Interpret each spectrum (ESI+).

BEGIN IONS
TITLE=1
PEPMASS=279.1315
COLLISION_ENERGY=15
109.064 9
123.053 5 C4H8N2NaO+
151.048 39 C5H8N2NaO2+
152.032 20 C5H7NNaO3+
169.059 13 C5H10N2NaO3+
196.077 6
201.043 14
234.109 8 C11H17NNaO3+ (loss of CH3NO)
262.106 8 C12H17NNaO4+ (loss of NH3)
279.132 100 C12H20N2NaO4+ (precursor)
END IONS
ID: Ion C12H20N2NaO4+, likely [M+Na]+ of C12H20N2O4; structure open. Class: Carboxylic acids and derivatives. (p = 0.81). Eluted at 2.9 min.
Candidates for C12H20N2O4 [M+Na]+, with the chance of each: C=CCCCCC(=O)NC(CCC(N)=O)C(=O)O (in silico) 0.10; other 0.90

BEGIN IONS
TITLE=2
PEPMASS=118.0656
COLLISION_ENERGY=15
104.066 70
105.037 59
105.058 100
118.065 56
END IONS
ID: Tentative composition C8H8N+. Eluted at 2.4 min.

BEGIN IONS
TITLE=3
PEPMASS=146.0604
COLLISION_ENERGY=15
101.038 79 C8H5+ (loss of CH3NO)
102.040 26
104.052 27
118.077 18
119.036 22
120.090 17
129.033 100 C9H5O+ (loss of NH3)
129.072 20
133.051 23
146.060 45 C9H8NO+ (precursor)
END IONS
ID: Tentative composition C9H8NO+. (p = 0.85). Eluted at 2.0 min.

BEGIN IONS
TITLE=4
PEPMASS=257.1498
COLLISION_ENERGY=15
111.081 10 C7H11O+
128.063 10
129.066 10 C5H9N2O2+
130.051 100 C5H8NO3+
141.071 9 C11H9+
147.077 8 C5H11N2O3+
167.074 11
196.076 72
197.081 25
224.071 16
END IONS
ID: Tentative composition C12H21N2O4+. Class: Carboxylic acids and derivatives. (p = 0.80). Eluted at 3.0 min.

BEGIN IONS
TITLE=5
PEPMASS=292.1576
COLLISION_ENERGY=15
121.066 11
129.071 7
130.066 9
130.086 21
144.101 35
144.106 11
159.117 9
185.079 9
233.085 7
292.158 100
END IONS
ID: Losses from the precursor: C3H9N to 233.085. Fragments with one fitting formula: 130.066 C9H8N+, 121.066 C8H9O+. Commonly read as 130.066 (indole methylene), though other structures fit. Formula: undetermined. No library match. Eluted at 2.5 min.

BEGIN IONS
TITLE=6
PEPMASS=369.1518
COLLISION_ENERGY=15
119.083 23
129.072 19
130.064 54
130.068 26
147.981 32
193.120 72 C10H18NaO2+
196.077 19
199.022 26 C6H8NaO6+
246.018 19
369.150 100 C16H26NaO8+ (precursor)
END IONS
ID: Tentative composition C16H26NaO8+. A better scan would help confirm this. (p = 0.80). Eluted at 2.7 min.

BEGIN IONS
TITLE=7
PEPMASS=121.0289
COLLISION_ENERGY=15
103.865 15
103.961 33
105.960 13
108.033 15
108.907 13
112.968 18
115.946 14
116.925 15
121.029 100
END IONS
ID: Tentative composition C7H5O2+. Possibly formed in the source. Eluted at 2.8 min.

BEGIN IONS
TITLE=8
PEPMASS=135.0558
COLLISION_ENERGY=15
104.057 39
106.029 100 C6H4NO+ (loss of CH3N)
122.038 38
END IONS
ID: Ion formula C7H7N2O+; adduct and structure open. A better scan would help confirm this. (p = 0.91). Eluted at 2.1 min.

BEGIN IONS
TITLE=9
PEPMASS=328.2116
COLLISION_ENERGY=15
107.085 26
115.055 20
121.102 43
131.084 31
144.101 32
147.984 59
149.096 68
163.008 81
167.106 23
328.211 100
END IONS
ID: Tentative composition C17H30NO5+. The call may need more than this one scan. Eluted at 2.7 min.

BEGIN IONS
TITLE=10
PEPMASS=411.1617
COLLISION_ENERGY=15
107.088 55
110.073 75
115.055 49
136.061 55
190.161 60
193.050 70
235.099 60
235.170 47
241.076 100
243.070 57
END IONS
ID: Fragments with one fitting formula: 115.055 C9H7+. Formula: undetermined. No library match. Eluted at 2.6 min.

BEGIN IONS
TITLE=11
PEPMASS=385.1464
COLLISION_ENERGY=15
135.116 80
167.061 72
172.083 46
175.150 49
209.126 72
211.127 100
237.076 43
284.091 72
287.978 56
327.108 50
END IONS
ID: Formula: undetermined. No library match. Eluted at 2.5 min.

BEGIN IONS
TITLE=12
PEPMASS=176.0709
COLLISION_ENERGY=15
117.069 11 C9H9+ (loss of CHNO2)
120.048 14
121.031 9
130.066 100 C9H8N+ (loss of CH2O2)
131.049 11 C9H7O+ (loss of CH3NO)
131.085 11
133.061 11
144.095 14
148.040 31 C8H6NO2+ (loss of C2H4)
163.108 8
END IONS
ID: Ion C10H10NO2+, likely [M+H]+ of C10H9NO2; structure open. (p = 0.77). Eluted at 2.8 min.

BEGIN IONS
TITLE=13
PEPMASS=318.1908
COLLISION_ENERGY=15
111.081 35 C7H11O+
118.067 5 C8H8N+
121.065 23 C8H9O+
139.076 70 C8H11O2+
140.079 7
144.102 38 C7H14NO2+
146.062 5
157.086 57 C8H13O3+
241.106 16 C12H17O5+ (loss of C3H11NO)
318.190 100 C15H28NO6+ (precursor)
END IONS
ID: Likely the lipid CAR 8:1;O2 (C15H27NO6, [M+H]+). (p = 0.76). Eluted at 2.2 min.

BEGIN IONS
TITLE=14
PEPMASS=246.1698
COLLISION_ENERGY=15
103.056 18 C8H7+
105.070 11 C8H9+
115.055 11 C9H7+
130.064 12 C9H8N+
144.103 100 C7H14NO2+
175.038 18
180.139 17 C11H18NO+ (loss of CH6O3)
187.094 16
238.757 36
246.170 83 C12H24NO4+ (precursor)
END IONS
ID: Tentative composition C12H24NO4+. (p = 0.59). Eluted at 2.2 min.

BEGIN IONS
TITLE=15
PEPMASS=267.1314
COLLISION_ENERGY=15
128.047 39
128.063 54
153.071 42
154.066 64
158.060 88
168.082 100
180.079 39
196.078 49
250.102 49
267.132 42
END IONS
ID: Tentative composition C11H20N2NaO4+. A better scan would help confirm this. Eluted at 2.6 min.

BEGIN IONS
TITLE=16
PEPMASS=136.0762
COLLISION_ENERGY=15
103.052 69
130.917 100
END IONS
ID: Tentative composition C8H10NO+. A better scan would help confirm this. Some main peaks are unassigned, so the spectrum may be mixed. Eluted at 2.3 min.

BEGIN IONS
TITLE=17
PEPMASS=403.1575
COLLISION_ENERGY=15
105.067 3
105.073 5
174.047 2
190.005 2
227.125 100 C10H20NaO4+
227.130 24
228.128 13
265.901 4
344.143 2
403.157 19 C16H28NaO10+ (precursor)
END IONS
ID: Ion formula C16H28NaO10+; adduct and structure open. A better scan would help confirm this. (p = 0.93). Eluted at 3.0 min.

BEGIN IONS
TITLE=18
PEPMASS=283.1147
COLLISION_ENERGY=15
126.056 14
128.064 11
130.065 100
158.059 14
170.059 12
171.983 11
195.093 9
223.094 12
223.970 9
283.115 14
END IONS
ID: Losses from the precursor: C2H4O2 to 223.094. Fragments with one fitting formula: 126.056 C6H8NO2+. Formula: undetermined. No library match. Eluted at 2.4 min.

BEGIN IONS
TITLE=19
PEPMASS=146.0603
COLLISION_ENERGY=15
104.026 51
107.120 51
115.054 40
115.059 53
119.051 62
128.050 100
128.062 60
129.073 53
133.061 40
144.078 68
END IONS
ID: Tentative composition C9H8NO+. Eluted at 2.6 min.

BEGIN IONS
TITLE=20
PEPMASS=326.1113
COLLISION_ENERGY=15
105.070 45 C8H9+
107.048 37
117.069 28
119.085 52 C9H11+
137.097 39 C9H13O+
147.080 70
165.089 23
306.027 23
309.085 46 C15H14N2NaO4+ (loss of NH3)
326.111 100 C15H17N3NaO4+ (precursor)
END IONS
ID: [M+Na]+ of C15H17N3O4, probably indol-3-ylacetylglutamine, NC(=O)CCC(NC(=O)Cc1c[nH]c2ccccc12)C(=O)O. Class: Carboxylic acids and derivatives. A better scan would help confirm this. (p = 0.70). Eluted at 2.4 min.
Candidates for C15H17N3O4 [M+Na]+, with the chance of each: indol-3-ylacetylglutamine, NC(=O)CCC(NC(=O)Cc1c[nH]c2ccccc12)C(=O)O 0.70; NC(=O)CCC(NC(=O)Cc1cc2ccccc2[nH]1)C(=O)O 0.03; other 0.27

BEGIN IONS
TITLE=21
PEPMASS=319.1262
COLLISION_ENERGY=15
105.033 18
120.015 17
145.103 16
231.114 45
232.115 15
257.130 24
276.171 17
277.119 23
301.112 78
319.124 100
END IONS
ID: Ion formula C14H20N2NaO5+; adduct and structure open. A better scan would help confirm this. Eluted at 2.4 min.

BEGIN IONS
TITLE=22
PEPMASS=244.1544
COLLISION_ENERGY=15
101.059 31 C5H9O2+
105.070 21 C8H9+
115.055 31 C9H7+
117.058 21
118.065 100 C8H8N+
144.102 42 C7H14NO2+
145.106 31
146.061 33 C9H8NO+ (loss of C3H14O3)
185.080 45 C9H13O4+ (loss of C3H9N)
244.156 26 C12H22NO4+ (precursor)
END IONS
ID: Tentative composition C12H22NO4+. A better scan would help confirm this. (p = 0.82). Eluted at 2.1 min.

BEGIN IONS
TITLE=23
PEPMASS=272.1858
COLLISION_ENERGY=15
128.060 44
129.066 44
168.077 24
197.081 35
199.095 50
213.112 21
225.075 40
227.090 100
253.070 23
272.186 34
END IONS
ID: Tentative composition C14H26NO4+. The call may need more than this one scan. Eluted at 2.9 min.

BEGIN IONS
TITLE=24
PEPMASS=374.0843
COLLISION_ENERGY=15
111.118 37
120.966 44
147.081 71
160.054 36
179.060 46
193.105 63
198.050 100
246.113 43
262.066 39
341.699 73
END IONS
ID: Losses from the precursor: C6H8O6 to 198.050. Fragments with one fitting formula: 111.118 C8H15+. Formula: undetermined. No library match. Eluted at 2.8 min.

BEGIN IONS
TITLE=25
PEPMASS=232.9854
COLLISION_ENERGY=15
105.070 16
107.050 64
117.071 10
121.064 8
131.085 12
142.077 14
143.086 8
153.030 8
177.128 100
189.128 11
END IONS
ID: Formula: undetermined. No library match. Eluted at 2.7 min.

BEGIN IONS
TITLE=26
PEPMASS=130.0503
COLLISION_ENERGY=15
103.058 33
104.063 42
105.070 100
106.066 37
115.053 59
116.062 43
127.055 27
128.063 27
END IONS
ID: Tentative composition C5H8NO3+. A better scan would help confirm this. Some main peaks are unassigned, so the spectrum may be mixed. Eluted at 2.7 min.

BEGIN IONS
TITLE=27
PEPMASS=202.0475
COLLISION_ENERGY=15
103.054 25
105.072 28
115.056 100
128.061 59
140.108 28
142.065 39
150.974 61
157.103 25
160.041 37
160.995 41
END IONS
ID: Ion formula C9H9NNaO3+; adduct and structure open. Another ion of the same compound would help confirm this. Some main peaks are unassigned, so the spectrum may be mixed. Eluted at 2.4 min.

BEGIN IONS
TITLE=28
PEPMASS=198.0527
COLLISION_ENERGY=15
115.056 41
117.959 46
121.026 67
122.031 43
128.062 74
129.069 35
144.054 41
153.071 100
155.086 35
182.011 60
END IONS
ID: Tentative composition C10H9NNaO2+. Another ion of the same compound would help confirm this. Some main peaks are unassigned, so the spectrum may be mixed. Eluted at 2.8 min.

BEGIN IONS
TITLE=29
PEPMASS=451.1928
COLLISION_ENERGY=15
145.104 13
146.990 9 C2H4NaO6+
217.032 25 C6H10NaO7+
218.081 13
275.161 100 C15H24NaO3+
276.167 20
277.176 10 C15H26NaO3+
279.154 12
380.100 17
451.197 18 C21H32NaO9+ (precursor)
END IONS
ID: Tentative composition C21H32NaO9+. (p = 0.58). Eluted at 2.8 min.

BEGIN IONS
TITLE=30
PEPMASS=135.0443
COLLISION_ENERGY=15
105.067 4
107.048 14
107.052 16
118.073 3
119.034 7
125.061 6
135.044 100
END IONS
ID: Tentative composition C8H7O2+. Eluted at 2.6 min.

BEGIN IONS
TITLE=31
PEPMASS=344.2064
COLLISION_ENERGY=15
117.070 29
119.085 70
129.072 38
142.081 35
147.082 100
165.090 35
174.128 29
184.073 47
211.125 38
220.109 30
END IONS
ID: Fragments with one fitting formula: 174.128 C12H16N+, 117.070 C9H9+. Formula: undetermined. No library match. Eluted at 2.7 min.

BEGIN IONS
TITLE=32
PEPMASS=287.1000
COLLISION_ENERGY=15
123.053 15 C4H8N2NaO+
124.037 5 C4H7NNaO2+
151.047 22 C5H8N2NaO2+
169.059 5 C5H10N2NaO3+
241.096 6 C12H14N2NaO2+ (loss of CH2O2)
242.079 13 C12H13NNaO3+ (loss of CH3NO)
243.077 4
270.074 25 C13H13NNaO4+ (loss of NH3)
271.077 6
287.100 100 C13H16N2NaO4+ (precursor)
END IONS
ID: [M+Na]+ of C13H16N2O4, probably Phenylacetylglutamine, NC(=O)CCC(NC(=O)Cc1ccccc1)C(=O)O. Class: Carboxylic acids and derivatives. (p = 0.89). Eluted at 2.3 min.
Candidates for C13H16N2O4 [M+Na]+, with the chance of each: Phenylacetylglutamine, NC(=O)CCC(NC(=O)Cc1ccccc1)C(=O)O 0.89; other 0.11

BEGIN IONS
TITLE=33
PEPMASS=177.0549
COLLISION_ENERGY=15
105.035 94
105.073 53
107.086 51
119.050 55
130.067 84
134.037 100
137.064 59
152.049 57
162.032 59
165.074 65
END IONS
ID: Tentative composition C10H9O3+. Some main peaks are unassigned, so the spectrum may be mixed. Eluted at 2.5 min.

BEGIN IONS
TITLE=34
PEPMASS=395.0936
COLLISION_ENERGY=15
149.097 42 C10H13O+
189.100 12
203.130 17
218.082 12
219.061 100 C10H12NaO4+
220.066 11
221.077 12 C10H14NaO4+
223.059 22
263.139 10
303.089 11
END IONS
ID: Ion formula C16H20NaO10+; adduct and structure open. A better scan would help confirm this. (p = 0.94). Eluted at 2.3 min.

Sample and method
Instrument: Waters SYNAPT G2-S
